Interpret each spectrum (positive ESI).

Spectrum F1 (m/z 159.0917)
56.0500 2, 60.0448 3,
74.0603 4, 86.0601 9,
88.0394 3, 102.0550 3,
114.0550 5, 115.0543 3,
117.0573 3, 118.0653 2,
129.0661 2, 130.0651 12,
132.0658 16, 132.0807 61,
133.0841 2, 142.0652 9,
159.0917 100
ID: C10H11N2+; most likely C10H10N2 as [M+H]+. No structure assigned. Observed at 54 s.
Chance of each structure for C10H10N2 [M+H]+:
1,2,3,4-tetrahydropyrrolo[2,3-b]indole, c1ccc2c3c([nH]c2c1)NCC3 (0.06)
3-(aziridin-2-yl)-1H-indole, c1ccc2c(C3CN3)c[nH]c2c1 (0.05)
2-(1H-indol-3-yl)ethanimine, N=CCc1c[nH]c2ccccc12 (0.04)
not listed (0.85)
Assigned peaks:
115.0543 = C9H7+ (CH4N2 lost)
130.0651 = C9H8N+ (CH3N lost)
132.0807 = C9H10N+ (HCN lost)
142.0652 = C10H8N+ (NH3 lost)
159.0917 = precursor

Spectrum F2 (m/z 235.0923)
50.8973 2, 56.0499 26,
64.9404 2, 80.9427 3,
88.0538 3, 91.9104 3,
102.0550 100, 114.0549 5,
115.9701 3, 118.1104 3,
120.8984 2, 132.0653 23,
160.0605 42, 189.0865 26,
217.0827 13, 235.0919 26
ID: Likely Ethylenediaminetriacetic acid, O=C(O)CNCCN(CC(=O)O)CC(=O)O (C8H14N2O6, [M+H]+). Likely class: Carboxylic acids and derivatives. Observed at 55 s.
Chance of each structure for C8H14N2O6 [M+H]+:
Ethylenediaminetriacetic acid, O=C(O)CNCCN(CC(=O)O)CC(=O)O (0.71)
not listed (0.29)
Assigned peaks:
56.0499 = C3H6N+ (C5H9NO6 lost)
102.0550 = C4H8NO2+ (*CCNCC(=O)O)
114.0549 = C5H8NO2+ (C3H7NO4 lost)
132.0653 = C5H10NO3+ (C3H5NO3 lost)
160.0605 = C6H10NO4+ (*CCN(CC(=O)O)CC(=O)O)
189.0865 = C7H13N2O4+ (CH2O2 lost)
217.0827 = C8H13N2O5+ (H2O lost)
235.0919 = precursor

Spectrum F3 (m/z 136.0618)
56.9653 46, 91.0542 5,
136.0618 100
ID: The ion is C5H6N5+. This scan alone may not settle the call. Observed at 57 s.

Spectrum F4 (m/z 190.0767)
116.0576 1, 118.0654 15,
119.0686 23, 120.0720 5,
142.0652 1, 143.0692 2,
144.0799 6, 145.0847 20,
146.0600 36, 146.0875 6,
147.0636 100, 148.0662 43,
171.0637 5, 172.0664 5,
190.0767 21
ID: Reads as siloxane background ion. Observed at 58 s.

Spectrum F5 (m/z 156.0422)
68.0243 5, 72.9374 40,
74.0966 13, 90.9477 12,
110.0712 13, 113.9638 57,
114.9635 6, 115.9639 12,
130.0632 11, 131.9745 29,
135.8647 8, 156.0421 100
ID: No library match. No formula scored well. Low-mass fragments fit 68.0243 C2H2N3+. Observed at 63 s.

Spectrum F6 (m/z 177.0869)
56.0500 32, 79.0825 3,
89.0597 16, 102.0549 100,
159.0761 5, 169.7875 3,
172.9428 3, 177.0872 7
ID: Likely Ethylenediaminediacetic acid, O=C(O)CNCCNCC(=O)O (C6H12N2O4, [M+H]+). Likely class: Carboxylic acids and derivatives. Observed at 53 s.
Chance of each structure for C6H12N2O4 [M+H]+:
Ethylenediaminediacetic acid, O=C(O)CNCCNCC(=O)O (0.70)
2-[2-aminoethyl(carboxymethyl)amino]acetic acid, NCCN(CC(=O)O)CC(=O)O (0.11)
not listed (0.19)
Assigned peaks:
56.0500 = C3H6N+ (C3H7NO4 lost)
89.0597 = C4H9O2+ (C2H4N2O2 lost)
102.0549 = C4H8NO2+ (*CCNCC(=O)O)
159.0761 = C6H11N2O3+ (H2O lost)
177.0872 = precursor

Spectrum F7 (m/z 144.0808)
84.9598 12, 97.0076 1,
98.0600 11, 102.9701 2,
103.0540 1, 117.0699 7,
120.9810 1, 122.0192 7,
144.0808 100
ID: Ion formula probably C10H10N+. The call may need more than this one scan. Observed at 59 s.

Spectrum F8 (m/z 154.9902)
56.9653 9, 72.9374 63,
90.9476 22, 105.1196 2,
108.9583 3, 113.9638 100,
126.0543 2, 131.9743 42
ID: Reads as inorganic or metal-containing ion. Observed at 61 s.

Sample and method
Organism: Mus musculus
Instrument: Q Exactive
Treatment: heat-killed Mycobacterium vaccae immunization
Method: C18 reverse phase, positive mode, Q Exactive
Latitude and longitude as deposited: 40.10 N, 107.25 W
Setting: normal light:dark cycle
Strain: C57BL/6N
Social defeat: yes
Time: day 64
Material: blood plasma
Study: ONR Primary - plasma
Tags: GNPS, sleep, metabolomics
MassIVE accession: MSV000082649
